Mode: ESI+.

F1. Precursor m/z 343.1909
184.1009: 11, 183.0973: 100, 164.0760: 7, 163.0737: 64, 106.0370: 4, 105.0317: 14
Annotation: Tentative composition C21H27O4+. Much of the strong signal is not assigned to this ion. Elutes at 1.4 min.

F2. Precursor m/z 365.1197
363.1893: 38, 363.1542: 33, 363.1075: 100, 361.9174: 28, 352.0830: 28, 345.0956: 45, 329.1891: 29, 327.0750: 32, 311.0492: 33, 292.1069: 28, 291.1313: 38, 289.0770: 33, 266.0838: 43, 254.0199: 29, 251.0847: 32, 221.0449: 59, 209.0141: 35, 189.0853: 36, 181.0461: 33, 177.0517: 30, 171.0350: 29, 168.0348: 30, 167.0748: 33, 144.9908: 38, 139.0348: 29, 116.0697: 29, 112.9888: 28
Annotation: Tentative composition C16H22NaO8+. This ion alone may not settle the call. Elutes at 2.1 min.

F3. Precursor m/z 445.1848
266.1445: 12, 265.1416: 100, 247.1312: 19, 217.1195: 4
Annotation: Tentative composition C22H30NaO8+. This scan alone may not settle the call. Elutes at 2.5 min.

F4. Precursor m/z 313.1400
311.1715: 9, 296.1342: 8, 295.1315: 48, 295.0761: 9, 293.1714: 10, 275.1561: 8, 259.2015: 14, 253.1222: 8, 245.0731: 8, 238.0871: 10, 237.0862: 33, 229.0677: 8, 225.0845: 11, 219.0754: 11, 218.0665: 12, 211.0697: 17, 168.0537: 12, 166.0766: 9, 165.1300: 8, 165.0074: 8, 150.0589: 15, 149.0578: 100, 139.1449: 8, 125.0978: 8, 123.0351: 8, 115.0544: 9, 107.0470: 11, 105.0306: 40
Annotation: Tentative composition C19H21O4+. This scan alone may not settle the call. Elutes at 3.2 min.

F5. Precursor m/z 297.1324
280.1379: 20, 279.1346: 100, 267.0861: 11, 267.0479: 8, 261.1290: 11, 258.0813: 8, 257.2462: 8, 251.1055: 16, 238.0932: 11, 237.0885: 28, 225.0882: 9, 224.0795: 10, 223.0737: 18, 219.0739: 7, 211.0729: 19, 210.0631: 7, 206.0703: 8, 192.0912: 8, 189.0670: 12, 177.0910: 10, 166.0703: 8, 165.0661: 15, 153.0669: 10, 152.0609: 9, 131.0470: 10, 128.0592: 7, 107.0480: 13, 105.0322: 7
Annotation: Tentative composition C13H22NaO6+. This spectrum alone may not be enough to confirm it. Elutes at 3.2 min.

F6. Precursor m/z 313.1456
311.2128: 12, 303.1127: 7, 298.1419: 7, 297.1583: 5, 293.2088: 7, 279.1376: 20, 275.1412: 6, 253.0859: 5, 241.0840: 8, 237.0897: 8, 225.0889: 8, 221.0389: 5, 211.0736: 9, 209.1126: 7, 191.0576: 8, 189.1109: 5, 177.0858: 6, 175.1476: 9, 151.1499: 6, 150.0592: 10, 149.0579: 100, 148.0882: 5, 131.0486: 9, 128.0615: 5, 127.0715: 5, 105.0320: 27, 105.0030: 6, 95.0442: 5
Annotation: Tentative composition C19H21O4+. This scan alone may not settle the call. Elutes at 3.4 min.
Fragment ions: 105.0320: C7H5O+; 131.0486: C9H7O+ (loss of C10H14O3); 149.0579: C9H9O2+ (loss of C10H12O2); 211.0736: C14H11O2+ (loss of C5H10O2); 225.0889: C15H13O2+ (loss of C4H8O2); 237.0897: C16H13O2+ (loss of C3H8O2); 241.0840: C15H13O3+ (loss of C4H8O); 253.0859: C16H13O3+ (loss of C3H8O)

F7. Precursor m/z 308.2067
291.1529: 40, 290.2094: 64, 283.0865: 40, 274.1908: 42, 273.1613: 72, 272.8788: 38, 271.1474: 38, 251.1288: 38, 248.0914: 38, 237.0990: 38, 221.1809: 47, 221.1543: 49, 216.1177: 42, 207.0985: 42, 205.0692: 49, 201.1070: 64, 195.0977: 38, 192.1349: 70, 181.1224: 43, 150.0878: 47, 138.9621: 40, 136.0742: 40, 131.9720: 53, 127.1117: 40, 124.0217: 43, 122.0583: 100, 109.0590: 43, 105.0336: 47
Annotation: Tentative composition C14H30NO6+. This scan alone may not settle the call. Elutes at 3.6 min.

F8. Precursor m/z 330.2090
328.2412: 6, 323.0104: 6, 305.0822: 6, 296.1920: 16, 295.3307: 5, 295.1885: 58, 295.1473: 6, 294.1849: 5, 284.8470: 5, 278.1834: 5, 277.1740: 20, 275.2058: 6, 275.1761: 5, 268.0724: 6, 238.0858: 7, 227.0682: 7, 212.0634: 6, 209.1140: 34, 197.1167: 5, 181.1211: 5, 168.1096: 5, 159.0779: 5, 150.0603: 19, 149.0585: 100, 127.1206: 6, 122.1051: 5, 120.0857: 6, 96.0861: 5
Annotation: Tentative composition C20H28NO3+. This scan alone may not settle the call. Elutes at 3.8 min.
Fragment ions: 149.0585: C9H9O2+ (loss of C11H19NO); 159.0779: C11H11O+ (loss of C9H17NO2); 181.1211: C11H17O2+ (loss of C9H11NO); 197.1167: C11H17O3+ (loss of C9H11N); 209.1140: C12H17O3+ (loss of C8H11N); 294.1849: C20H24NO+ (loss of 2 H2O)

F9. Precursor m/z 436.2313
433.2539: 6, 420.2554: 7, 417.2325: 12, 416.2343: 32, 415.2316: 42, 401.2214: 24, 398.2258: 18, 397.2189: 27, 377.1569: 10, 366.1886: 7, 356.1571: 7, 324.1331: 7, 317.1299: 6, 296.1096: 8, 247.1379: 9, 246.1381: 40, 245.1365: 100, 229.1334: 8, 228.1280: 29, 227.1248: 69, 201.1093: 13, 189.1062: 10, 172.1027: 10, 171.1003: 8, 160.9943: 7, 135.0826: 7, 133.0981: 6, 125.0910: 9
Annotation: Tentative composition C23H34NO7+. This spectrum alone may not be enough to confirm it. Elutes at 4.2 min.
Fragment ions: 171.1003: C9H15O3+; 201.1093: C10H17O4+; 227.1248: C12H19O4+; 245.1365: C12H21O5+ (loss of C11H13NO2); 296.1096: C14H18NO6+ (loss of C9H16O); 366.1886: C19H28NO6+ (loss of C4H6O); 377.1569: C20H25O7+ (loss of C3H9N); 397.2189: C21H33O7+ (loss of C2HN)

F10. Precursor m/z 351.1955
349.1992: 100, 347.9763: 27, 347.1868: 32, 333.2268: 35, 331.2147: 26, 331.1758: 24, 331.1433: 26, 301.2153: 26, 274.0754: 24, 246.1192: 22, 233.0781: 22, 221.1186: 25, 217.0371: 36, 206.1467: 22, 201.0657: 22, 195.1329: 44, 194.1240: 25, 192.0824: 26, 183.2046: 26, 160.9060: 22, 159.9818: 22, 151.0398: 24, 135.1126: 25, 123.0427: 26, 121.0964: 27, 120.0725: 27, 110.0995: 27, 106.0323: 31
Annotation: Tentative composition C21H28NaO3+. This ion alone may not settle the call. Elutes at 4.4 min.

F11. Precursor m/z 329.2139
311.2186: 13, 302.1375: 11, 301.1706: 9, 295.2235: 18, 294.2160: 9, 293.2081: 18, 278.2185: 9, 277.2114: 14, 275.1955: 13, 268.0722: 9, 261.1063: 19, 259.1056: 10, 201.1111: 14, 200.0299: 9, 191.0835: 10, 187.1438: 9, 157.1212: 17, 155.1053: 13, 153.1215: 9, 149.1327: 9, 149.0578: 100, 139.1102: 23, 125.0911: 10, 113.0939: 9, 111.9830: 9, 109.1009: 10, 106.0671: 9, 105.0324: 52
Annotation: Tentative composition C21H29O3+. This scan alone may not settle the call. Elutes at 4.4 min.
Fragment ions: 105.0324: C7H5O+; 109.1009: C8H13+; 113.0939: C7H13O+; 139.1102: C9H15O+ (loss of C12H14O2); 149.0578: C9H9O2+ (loss of C12H20O); 149.1327: C11H17+ (loss of C10H12O3); 155.1053: C9H15O2+ (loss of C12H14O); 157.1212: C9H17O2+ (loss of C12H12O)

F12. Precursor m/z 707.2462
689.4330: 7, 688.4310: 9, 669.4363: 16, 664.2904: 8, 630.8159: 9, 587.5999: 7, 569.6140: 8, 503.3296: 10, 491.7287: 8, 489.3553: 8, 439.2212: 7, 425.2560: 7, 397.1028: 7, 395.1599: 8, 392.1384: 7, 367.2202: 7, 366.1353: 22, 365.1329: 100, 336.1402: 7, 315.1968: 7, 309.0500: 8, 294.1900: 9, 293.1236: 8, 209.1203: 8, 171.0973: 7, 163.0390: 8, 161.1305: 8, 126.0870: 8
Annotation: Tentative composition C32H44NaO16+. This scan alone may not settle the call. Elutes at 5.6 min.
Fragment ions: 163.0390: C9H7O3+; 171.0973: C7H16NaO3+; 293.1236: C12H21O8+; 315.1968: C20H27O3+; 367.2202: C22H32NaO3+; 425.2560: C23H37O7+; 439.2212: C30H31O3+

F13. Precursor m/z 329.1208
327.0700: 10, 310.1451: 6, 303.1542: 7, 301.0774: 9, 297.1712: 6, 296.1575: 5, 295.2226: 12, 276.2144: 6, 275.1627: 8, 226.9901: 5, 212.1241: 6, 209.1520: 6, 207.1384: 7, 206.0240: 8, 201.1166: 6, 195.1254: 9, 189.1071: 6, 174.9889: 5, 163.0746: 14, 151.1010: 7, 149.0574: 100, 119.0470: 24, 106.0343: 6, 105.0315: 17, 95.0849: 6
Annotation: C16H17N4O4+; most likely C16H16N4O4 as [M+H]+. No structure assigned. This scan alone may not settle the call. Elutes at 5.7 min.
Fragment ions: 95.0849: C7H11+; 163.0746: C10H11O2+ (loss of C6H6N4O2)

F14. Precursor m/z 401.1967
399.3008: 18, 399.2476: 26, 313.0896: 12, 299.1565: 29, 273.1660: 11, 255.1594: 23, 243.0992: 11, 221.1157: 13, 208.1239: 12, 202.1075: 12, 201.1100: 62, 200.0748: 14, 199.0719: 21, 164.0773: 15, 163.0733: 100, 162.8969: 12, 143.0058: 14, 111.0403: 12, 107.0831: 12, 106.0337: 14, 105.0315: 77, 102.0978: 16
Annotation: C23H29O6+; most likely C23H28O6 as [M+H]+. No structure assigned. Elutes at 6.1 min.
Candidates for C23H28O6 [M+H]+, with the chance of each: 2-[2-(2-benzoyloxypropoxy)propoxy]propyl benzoate, CC(COC(=O)c1ccccc1)OCC(C)OCC(C)OC(=O)c1ccccc1: 0.48; 3-[3-(3-benzoyloxypropoxy)propoxy]propyl benzoate, O=C(OCCCOCCCOCCCOC(=O)c1ccccc1)c1ccccc1: 0.16; other: 0.36
Fragment ions: 105.0315: C7H5O+; 107.0831: C8H11+; 163.0733: C10H11O2+; 199.0719: C13H11O2+; 201.1100: C10H17O4+; 221.1157: C13H17O3+ (loss of C10H12O3); 243.0992: C15H15O3+ (loss of C8H14O3); 255.1594: C14H23O4+ (loss of C9H6O2)

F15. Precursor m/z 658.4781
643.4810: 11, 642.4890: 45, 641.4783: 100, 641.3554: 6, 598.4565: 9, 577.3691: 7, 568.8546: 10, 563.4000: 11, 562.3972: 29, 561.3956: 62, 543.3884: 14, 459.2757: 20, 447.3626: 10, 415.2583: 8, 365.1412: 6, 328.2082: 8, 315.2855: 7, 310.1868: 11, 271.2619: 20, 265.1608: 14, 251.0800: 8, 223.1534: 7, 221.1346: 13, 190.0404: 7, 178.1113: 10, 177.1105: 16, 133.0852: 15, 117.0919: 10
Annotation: Tentative composition C32H68NO12+. This spectrum alone may not be enough to confirm it. Elutes at 6.6 min.
Fragment ions: 117.0919: C6H13O2+; 133.0852: C6H13O3+; 177.1105: C8H17O4+; 221.1346: C10H21O5+; 223.1534: C10H23O5+; 265.1608: C12H25O6+; 271.2619: C17H35O2+; 310.1868: C13H28NO7+; 315.2855: C19H39O3+; 328.2082: C17H30NO5+; 447.3626: C25H51O6+; 459.2757: C20H43O11+ (loss of C12H25NO); 543.3884: C30H55O8+ (loss of C2H13NO4); 561.3956: C30H57O9+ (loss of C2H11NO3)

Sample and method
Source: Homo sapiens
MS platform: maXis
Sample metadata: material: skin swab
Title: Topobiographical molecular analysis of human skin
